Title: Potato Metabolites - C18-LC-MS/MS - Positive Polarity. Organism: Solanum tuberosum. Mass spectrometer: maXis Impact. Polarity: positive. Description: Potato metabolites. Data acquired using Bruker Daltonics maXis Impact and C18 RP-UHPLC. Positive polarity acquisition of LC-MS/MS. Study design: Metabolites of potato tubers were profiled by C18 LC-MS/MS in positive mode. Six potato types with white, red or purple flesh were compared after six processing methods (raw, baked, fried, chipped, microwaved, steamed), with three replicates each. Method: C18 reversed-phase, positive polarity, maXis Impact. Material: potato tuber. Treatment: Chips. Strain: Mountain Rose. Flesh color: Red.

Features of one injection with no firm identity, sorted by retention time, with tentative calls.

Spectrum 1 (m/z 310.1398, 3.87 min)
(111.0428, 60), (133.0753, 41) (C8H9N2+), (135.0922, 54), (145.0758, 71) (C9H9N2+), (148.1115, 51) (C10H14N+), (161.1067, 52) (C10H13N2+), (181.1348, 42) (C10H17N2O+), (189.1020, 45) (C11H13N2O+), (199.1431, 100), (208.0947, 48)
ID: C14H20N3O5+; most likely C14H19N3O5 as [M+H]+. No structure assigned. (p = 0.79).
Chance of each structure for C14H19N3O5 [M+H]+: CCc1nc(CCC(=O)NCC(=O)O)cnc1CCC(=O)O (in silico), p=0.08; CCc1nc(CCC(=O)O)cnc1CCC(=O)NCC(=O)O (in silico), p=0.07; not listed, p=0.85

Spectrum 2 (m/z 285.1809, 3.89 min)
(107.0599, 16) (C6H7N2+), (133.0762, 38) (C8H9N2+), (135.0546, 17) (C7H7N2O+), (151.0869, 40) (C8H11N2O+), (175.0863, 36), (193.0969, 100), (211.1072, 45) (C10H15N2O3+ (loss of C4H10O)), (249.1586, 32) (C14H21N2O2+ (loss of 2 H2O)), (267.1704, 55) (C14H23N2O3+ (loss of H2O)), (285.1802, 74) (C14H25N2O4+ (precursor))
ID: Ion formula probably C14H25N2O4+. (p = 0.70)

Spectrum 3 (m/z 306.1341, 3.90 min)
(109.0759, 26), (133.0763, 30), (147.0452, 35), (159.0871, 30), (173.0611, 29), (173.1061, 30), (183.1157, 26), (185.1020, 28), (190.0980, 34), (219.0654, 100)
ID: Fragments with one fitting formula: 109.0759 C6H9N2+. Formula: undetermined. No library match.

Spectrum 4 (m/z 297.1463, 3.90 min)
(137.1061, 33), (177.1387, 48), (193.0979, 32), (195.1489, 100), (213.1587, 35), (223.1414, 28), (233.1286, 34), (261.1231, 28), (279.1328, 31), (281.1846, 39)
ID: Neutral losses: CH2O2 + H2O to 233.1286. Formula: undetermined. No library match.

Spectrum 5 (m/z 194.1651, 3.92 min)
(107.0588, 12), (121.0755, 38) (C7H9N2+ (loss of C4H11N)), (122.0835, 100) (C7H10N2+•), (123.0886, 13), (133.0749, 26), (135.0911, 38), (136.0994, 8), (147.0911, 11), (177.1382, 69) (C11H17N2+ (loss of NH3)), (178.1442, 9)
ID: C11H20N3+; most likely C11H19N3 as [M+H]+. No structure assigned. Class: Diazines. (p = 0.85)

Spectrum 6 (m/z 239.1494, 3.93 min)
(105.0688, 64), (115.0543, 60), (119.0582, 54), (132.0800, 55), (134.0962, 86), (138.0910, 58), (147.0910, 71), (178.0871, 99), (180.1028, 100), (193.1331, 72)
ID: Fragments with one fitting formula: 134.0962 C9H12N+. Formula candidates: C11H19N4O2+ (73% of fragment height). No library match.

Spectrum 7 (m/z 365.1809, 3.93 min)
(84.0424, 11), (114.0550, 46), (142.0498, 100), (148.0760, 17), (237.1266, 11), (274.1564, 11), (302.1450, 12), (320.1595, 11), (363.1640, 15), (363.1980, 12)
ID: Neutral losses: CH3NO to 320.1595. Fragments with one fitting formula: 142.0498 C6H8NO3+, 114.0550 C5H8NO2+. Formula: undetermined. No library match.

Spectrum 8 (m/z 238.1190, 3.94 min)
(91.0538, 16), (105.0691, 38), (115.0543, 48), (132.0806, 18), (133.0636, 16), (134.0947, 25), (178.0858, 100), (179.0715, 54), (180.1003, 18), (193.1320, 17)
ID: Fragments with one fitting formula: 132.0806 C9H10N+, 115.0543 C9H7+, 91.0538 C7H7+. Possible markers: 91.0538 (benzyl or tropylium). Formula candidates: C11H16N3O3+ (76% of fragment height). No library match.

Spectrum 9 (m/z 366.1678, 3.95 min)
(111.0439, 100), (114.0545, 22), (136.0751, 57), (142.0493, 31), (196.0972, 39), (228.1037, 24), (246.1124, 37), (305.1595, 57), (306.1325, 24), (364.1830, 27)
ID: Fragments with one fitting formula: 142.0493 C6H8NO3+, 114.0545 C5H8NO2+. Formula: undetermined. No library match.

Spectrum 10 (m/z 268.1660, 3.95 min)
(84.0811, 4), (105.0333, 3), (112.1119, 13) (C7H14N+), (123.0442, 100) (C7H7O2+), (124.0471, 10), (129.1383, 4), (137.0599, 3), (165.0545, 10) (C9H9O3+), (222.1128, 32) (C12H16NO3+ (loss of CH6N2)), (223.1158, 6)
ID: Ion formula probably C13H22N3O3+. (p = 0.66)

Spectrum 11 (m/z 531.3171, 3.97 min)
(123.0428, 4), (165.0558, 4), (222.1129, 100) (C12H16NO3+ (piece *CCCNC(=O)CCc1ccc(O)c(O)c1)), (223.1150, 10), (293.1861, 77) (C16H25N2O3+ (piece *CCCCNCCCNC(=O)CCc1ccc(O)c(O)c1)), (294.1893, 17), (531.3161, 20) (C28H43N4O6+ (precursor))
ID: [M+H]+ of C28H42N4O6, probably Kukoamine A, O=C(CCc1ccc(O)c(O)c1)NCCCNCCCCNCCCNC(=O)CCc1ccc(O)c(O)c1. Class: Phenols. (p = 0.79).
Chance of each structure for C28H42N4O6 [M+H]+: Kukoamine A, O=C(CCc1ccc(O)c(O)c1)NCCCNCCCCNCCCNC(=O)CCc1ccc(O)c(O)c1, p=0.79; Kukoamine B, NCCCN(CCCCNCCCNC(=O)CCc1ccc(O)c(O)c1)C(=O)CCc1ccc(O)c(O)c1, p=0.14; not listed, p=0.07

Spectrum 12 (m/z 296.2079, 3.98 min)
(120.0813, 10) (C8H10N+), (162.1154, 17) (C10H14N2+•), (163.1227, 10) (C10H15N2+), (175.1230, 12) (C11H15N2+), (201.1390, 13) (C13H17N2+ (loss of CH9N3O2)), (219.1493, 50) (C13H19N2O+ (loss of CH7N3O)), (220.1505, 8), (237.1600, 100) (C13H21N2O2+ (loss of CH5N3)), (238.1617, 14), (296.2076, 23) (C14H26N5O2+ (precursor))
ID: Ion formula probably C14H26N5O2+. (p = 0.51)

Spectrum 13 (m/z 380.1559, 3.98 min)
(132.0768, 40) (C4H10N3O2+), (163.0507, 39) (C8H7N2O2+), (203.0896, 35), (203.1160, 36), (205.0987, 40), (217.0987, 36) (C12H13N2O2+), (219.1107, 45), (321.1064, 100), (378.1684, 36), (378.1954, 41)
ID: Ion formula probably C16H22N5O6+. This scan alone may not settle the call. (p = 0.65)

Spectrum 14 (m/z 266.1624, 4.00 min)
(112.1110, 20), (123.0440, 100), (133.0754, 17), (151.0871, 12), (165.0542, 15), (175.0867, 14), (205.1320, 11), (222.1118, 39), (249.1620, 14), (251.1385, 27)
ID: Fragments with one fitting formula: 112.1110 C7H14N+. Formula: undetermined. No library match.

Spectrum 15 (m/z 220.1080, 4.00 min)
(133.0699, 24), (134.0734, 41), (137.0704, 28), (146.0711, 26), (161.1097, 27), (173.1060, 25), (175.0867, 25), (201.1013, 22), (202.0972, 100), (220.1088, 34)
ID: C11H14N3O2+; most likely C11H13N3O2 as [M+H]+. No structure assigned.

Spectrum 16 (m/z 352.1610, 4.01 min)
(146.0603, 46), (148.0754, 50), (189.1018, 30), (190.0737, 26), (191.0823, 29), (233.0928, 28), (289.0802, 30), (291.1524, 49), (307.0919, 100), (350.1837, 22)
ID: Ion formula probably C14H26NO9+. The call may need more than this one scan.

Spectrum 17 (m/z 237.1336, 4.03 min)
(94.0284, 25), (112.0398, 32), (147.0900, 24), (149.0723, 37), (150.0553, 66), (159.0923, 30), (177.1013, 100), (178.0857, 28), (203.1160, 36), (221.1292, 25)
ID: Ion formula probably C11H17N4O2+. The call may need more than this one scan.

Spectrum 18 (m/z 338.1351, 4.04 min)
(110.0594, 35) (C6H8NO+), (148.1127, 38) (C10H14N+), (191.0784, 36), (194.0812, 48) (C10H12NO3+), (209.0897, 60), (210.0755, 100) (C10H12NO4+), (222.1141, 39), (227.1403, 57), (336.1626, 66), (336.1963, 38)
ID: Ion formula probably C15H20N3O6+. This scan alone may not settle the call. (p = 0.80)

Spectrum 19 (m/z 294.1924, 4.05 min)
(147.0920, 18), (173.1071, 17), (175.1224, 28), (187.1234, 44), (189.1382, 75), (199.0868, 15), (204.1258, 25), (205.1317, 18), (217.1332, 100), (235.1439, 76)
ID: Formula: undetermined. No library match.

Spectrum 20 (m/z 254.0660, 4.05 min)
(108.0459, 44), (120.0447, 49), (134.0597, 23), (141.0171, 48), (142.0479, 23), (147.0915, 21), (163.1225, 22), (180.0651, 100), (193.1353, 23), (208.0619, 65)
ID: Ion formula C11H12NO6+; adduct and structure open.

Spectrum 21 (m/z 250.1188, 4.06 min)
(120.0430, 11), (121.0759, 100) (C7H9N2+), (122.0799, 8), (147.0918, 13), (149.1083, 16) (C9H13N2+), (163.0868, 13) (C9H11N2O+ (loss of C3H5NO2)), (175.1231, 8) (C11H15N2+ (loss of CHNO3)), (195.1129, 8) (C10H15N2O2+ (loss of C2HNO)), (231.1147, 16), (233.1643, 9)
ID: Ion formula probably C12H16N3O3+. (p = 0.57)

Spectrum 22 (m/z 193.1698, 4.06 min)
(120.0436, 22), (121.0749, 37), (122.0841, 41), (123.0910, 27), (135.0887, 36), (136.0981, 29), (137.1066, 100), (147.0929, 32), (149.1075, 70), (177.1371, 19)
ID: C12H21N2+; most likely C12H20N2 as [M+H]+. No structure assigned.

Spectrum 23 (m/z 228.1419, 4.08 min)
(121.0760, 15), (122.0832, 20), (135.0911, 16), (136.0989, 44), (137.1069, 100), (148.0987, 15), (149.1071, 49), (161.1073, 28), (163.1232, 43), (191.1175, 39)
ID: C11H19N2O3+; most likely C11H18N2O3 as [M+H]+. No structure assigned. Class: Diazines. What was isolated is the M+1 isotope of that ion. (p = 0.92)

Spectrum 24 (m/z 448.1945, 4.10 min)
(230.0923, 8) (C12H12N3O2+), (259.1194, 100), (260.1226, 14), (284.1144, 25), (301.1418, 7), (302.1255, 25) (C14H16N5O3+), (303.1292, 7), (406.1721, 21) (C18H24N5O6+ (loss of CH2N2)), (407.1723, 6), (448.1936, 23) (C19H26N7O6+ (precursor))
ID: Tentatively NC1=NC2NCC(CNc3ccc(C(=O)NC(CCC(=O)O)C(=O)O)cc3)NC2C(=O)N1 (C19H25N7O6, [M+H]+). Class: Carboxylic acids and derivatives. (p = 0.57).
Chance of each structure for C19H25N7O6 [M+H]+: NC1=NC2NCC(CNc3ccc(C(=O)NC(CCC(=O)O)C(=O)O)cc3)NC2C(=O)N1, p=0.57; not listed, p=0.43

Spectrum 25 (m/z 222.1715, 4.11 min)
(121.0755, 24) (C7H9N2+), (122.0828, 27) (C7H10N2+•), (123.0863, 7), (135.0934, 10), (139.0848, 9), (149.1063, 10) (C9H13N2+ (loss of C2H7N3)), (162.0896, 10), (163.1237, 100) (C10H15N2+ (loss of CH5N3)), (164.1254, 11), (177.1405, 16)
ID: C11H20N5+; most likely C11H19N5 as [M+H]+. No structure assigned. This scan alone may not settle the call. (p = 0.93)

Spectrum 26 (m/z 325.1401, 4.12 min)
(135.0897, 73), (159.0939, 75), (175.0870, 70) (C10H11N2O+), (177.1021, 68) (C10H13N2O+), (187.0868, 61) (C11H11N2O+), (219.1132, 77) (C12H15N2O2+), (237.1222, 77) (C12H17N2O3+ (loss of C3H4O3)), (247.1102, 74), (261.1240, 69) (C14H17N2O3+ (loss of CH2O2 + H2O)), (325.1410, 100) (C15H21N2O6+ (precursor))
ID: Ion formula probably C15H21N2O6+. (p = 0.56)

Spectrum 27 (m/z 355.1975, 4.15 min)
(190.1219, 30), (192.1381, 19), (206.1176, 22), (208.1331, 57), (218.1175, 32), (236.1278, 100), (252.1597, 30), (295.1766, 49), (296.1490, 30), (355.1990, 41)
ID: Neutral losses: C2H4O2 to 295.1766. Formula candidates: C16H27N4O5+ (100% of fragment height). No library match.

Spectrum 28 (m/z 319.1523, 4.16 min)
(150.0557, 22) (C8H8NO2+), (160.0745, 31), (191.0791, 28) (C8H9N5O+•), (219.0756, 57) (C11H11N2O3+), (231.0778, 42) (C12H11N2O3+ (loss of C2H8N4)), (259.1187, 60) (C13H15N4O2+ (loss of CH4N2O)), (261.1245, 78), (277.1287, 100) (C13H17N4O3+ (loss of CH2N2)), (284.1141, 51) (C14H14N5O2+ (loss of H2O + NH3)), (302.1236, 40) (C14H16N5O3+ (loss of NH3))
ID: Ion formula probably C14H19N6O3+. This scan alone may not settle the call. (p = 0.71)

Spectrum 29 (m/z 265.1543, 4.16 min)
(112.1132, 16) (C7H14N+), (117.0330, 38) (C8H5O+), (135.0448, 28) (C8H7O2+), (135.0913, 13), (145.0281, 68) (C9H5O2+), (163.0392, 100) (C9H7O3+), (177.0547, 42) (C10H9O3+ (loss of C4H12N2)), (205.1336, 13) (C12H17N2O+ (loss of C2H4O2)), (220.0959, 24) (C12H14NO3+ (loss of C2H7N)), (265.1578, 14)
ID: C14H21N2O3+; most likely C14H20N2O3 as [M+H]+. No structure assigned. (p = 0.80).
Chance of each structure for C14H20N2O3 [M+H]+: CN(C)CCCNC(=O)C=Cc1ccc(O)c(O)c1, p=0.15; Feruloylputrescine, COc1cc(C=CC(=O)NCCCCN)ccc1O, p=0.13; not listed, p=0.72

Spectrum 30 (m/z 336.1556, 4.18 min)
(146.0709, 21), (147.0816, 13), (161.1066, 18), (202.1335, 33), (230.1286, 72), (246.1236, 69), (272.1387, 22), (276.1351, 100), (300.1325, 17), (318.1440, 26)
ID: Neutral losses: H2O to 318.1440, 2 H2O to 300.1325, C2H4O2 to 276.1351, CH2O2 + H2O to 272.1387. Formula candidates: C16H22N3O5+ (93% of fragment height). If right, neutral C16H21N3O5, [M+H]+. Assuming C16H22N3O5+: peaks explained: 318.1440 C16H20N3O4+, 300.1325 C16H18N3O3+, 276.1351 C14H18N3O3+, 272.1387 C15H18N3O2+, 246.1236 C13H16N3O2+, 230.1286 C13H16N3O+, 202.1335 C12H16N3+, 161.1066 C10H13N2+, 146.0709 C8H8N3+. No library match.

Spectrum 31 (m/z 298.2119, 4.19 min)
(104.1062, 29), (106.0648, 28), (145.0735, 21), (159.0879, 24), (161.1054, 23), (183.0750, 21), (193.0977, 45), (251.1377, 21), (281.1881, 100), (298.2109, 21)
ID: Ion formula probably C15H28N3O3+. This scan alone may not settle the call.

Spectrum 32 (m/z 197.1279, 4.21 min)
(108.0801, 94) (C7H10N+ (loss of C3H7NO2)), (121.0758, 47) (C7H9N2+ (loss of C3H8O2)), (122.0841, 43) (C7H10N2+•), (123.0921, 85) (C7H11N2+ (loss of C3H6O2)), (131.0601, 42) (C8H7N2+ (loss of C2H10O2)), (135.0924, 73), (136.0980, 27), (145.0741, 27), (146.0829, 100) (C9H10N2+•), (147.0923, 57)
ID: C10H17N2O2+; most likely C10H16N2O2 as [M+H]+. No structure assigned. (p = 0.76).
Chance of each structure for C10H16N2O2 [M+H]+: 2-[6-ethyl-5-(2-hydroxyethyl)pyrazin-2-yl]ethanol, CCc1nc(CCO)cnc1CCO, p=0.19; not listed, p=0.81

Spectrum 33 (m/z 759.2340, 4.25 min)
(121.0285, 25) (C7H5O2+), (129.0580, 11), (163.0389, 34) (C9H7O3+), (164.0445, 12), (271.0617, 30) (C15H11O5+), (277.1561, 11), (289.0704, 100) (C15H13O6+), (313.0684, 17) (C17H13O6+), (407.1789, 12) (C32H23+), (622.0285, 13)
ID: Ion formula probably C33H43O20+. (p = 0.88)

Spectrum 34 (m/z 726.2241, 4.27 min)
(163.0394, 100) (C9H7O3+), (164.0422, 11), (355.1015, 14) (C16H19O9+)
ID: Tentatively Chlorogenic Acid, O=C(C=Cc1ccc(O)c(O)c1)OC1CC(O)(C(=O)O)CC(O)C1O or a related isomer (C16H18O9, [2M+NH4]+). Another ion of the same compound would help confirm this. (p = 0.62)
